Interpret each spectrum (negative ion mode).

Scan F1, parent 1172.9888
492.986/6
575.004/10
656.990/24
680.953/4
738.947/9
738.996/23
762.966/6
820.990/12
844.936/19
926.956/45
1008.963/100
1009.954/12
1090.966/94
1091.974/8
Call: Likely salt cluster ion: C26H42O30PNa10K2-. Elutes at 317 s.

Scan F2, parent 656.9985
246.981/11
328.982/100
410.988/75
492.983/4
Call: Reads as inorganic or metal-containing ion. Elutes at 318 s.

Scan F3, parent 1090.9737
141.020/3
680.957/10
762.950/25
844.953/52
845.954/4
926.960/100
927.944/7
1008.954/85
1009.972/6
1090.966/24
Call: Likely salt cluster ion: C24H39O28PNa9K2-. A better scan would help confirm this. Elutes at 320 s.

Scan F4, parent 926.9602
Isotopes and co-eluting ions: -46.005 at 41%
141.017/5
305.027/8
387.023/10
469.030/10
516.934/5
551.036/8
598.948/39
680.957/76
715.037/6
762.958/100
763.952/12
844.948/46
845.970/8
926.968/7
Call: Likely salt cluster ion: C20H33O24PNa7K2-. A better scan would help confirm this. Elutes at 321 s.

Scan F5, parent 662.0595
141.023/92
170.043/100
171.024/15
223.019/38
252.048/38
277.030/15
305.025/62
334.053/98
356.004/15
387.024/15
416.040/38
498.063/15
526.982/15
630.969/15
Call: Not annotated. Elutes at 322 s.

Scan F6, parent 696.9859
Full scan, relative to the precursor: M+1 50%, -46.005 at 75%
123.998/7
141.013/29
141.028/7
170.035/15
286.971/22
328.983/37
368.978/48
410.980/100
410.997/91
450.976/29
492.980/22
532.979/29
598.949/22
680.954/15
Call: Reads as inorganic or metal-containing ion. A better scan would help confirm this. Elutes at 322 s.

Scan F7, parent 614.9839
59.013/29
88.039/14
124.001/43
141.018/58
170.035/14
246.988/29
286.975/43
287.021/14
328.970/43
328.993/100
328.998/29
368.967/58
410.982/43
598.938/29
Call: Reads as inorganic or metal-containing ion. A better scan would help confirm this. The spectrum may be mixed. Elutes at 323 s.

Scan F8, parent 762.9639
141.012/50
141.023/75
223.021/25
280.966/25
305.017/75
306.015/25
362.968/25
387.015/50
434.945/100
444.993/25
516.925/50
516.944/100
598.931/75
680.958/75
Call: Likely salt cluster ion: C16H27O20PNa5K2-. A better scan would help confirm this. Elutes at 323 s.

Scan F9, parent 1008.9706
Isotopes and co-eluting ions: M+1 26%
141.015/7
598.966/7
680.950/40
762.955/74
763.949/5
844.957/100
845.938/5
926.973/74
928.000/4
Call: Likely salt cluster ion: C22H36O26PNa8K2-. Elutes at 323 s.

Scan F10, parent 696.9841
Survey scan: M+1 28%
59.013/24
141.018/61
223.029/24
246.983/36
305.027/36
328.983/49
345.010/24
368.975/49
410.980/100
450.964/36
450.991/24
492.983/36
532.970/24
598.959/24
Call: Reads as inorganic or metal-containing ion. Elutes at 324 s.

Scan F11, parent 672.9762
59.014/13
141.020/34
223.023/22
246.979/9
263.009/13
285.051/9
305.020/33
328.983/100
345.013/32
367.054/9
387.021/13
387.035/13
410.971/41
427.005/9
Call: Likely salt cluster ion: C12H20N2O19Na6K-. A better scan would help confirm this. Elutes at 325 s.

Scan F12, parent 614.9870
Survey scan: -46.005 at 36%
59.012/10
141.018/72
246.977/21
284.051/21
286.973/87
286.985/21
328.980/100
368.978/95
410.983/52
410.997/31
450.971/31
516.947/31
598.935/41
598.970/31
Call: Reads as inorganic or metal-containing ion. Elutes at 326 s.

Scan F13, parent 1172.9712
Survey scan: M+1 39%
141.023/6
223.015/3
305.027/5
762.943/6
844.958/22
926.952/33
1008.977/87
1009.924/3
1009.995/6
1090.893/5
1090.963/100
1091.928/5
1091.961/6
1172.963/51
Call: Likely salt cluster ion: C26H42O30PNa10K2-. Elutes at 326 s.

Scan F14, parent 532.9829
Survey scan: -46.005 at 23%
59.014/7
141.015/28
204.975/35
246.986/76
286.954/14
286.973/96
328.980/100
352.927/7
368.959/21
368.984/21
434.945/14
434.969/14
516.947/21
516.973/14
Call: Reads as inorganic or metal-containing ion. Elutes at 327 s.

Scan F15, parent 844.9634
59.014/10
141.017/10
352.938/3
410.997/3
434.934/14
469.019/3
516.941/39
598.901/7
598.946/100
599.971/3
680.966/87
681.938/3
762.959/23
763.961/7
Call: Likely salt cluster ion: C18H30O22PNa6K2-. Elutes at 328 s.

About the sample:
Species: Homo sapiens
Mass spectrometer: ABI Sciex 6600 TripleTOF
Study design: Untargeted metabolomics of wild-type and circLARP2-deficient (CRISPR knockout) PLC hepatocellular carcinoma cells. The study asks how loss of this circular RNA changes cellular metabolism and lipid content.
Material: Cultured cells
Strain: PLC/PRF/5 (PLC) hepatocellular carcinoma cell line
Genotype: wild type
Sample: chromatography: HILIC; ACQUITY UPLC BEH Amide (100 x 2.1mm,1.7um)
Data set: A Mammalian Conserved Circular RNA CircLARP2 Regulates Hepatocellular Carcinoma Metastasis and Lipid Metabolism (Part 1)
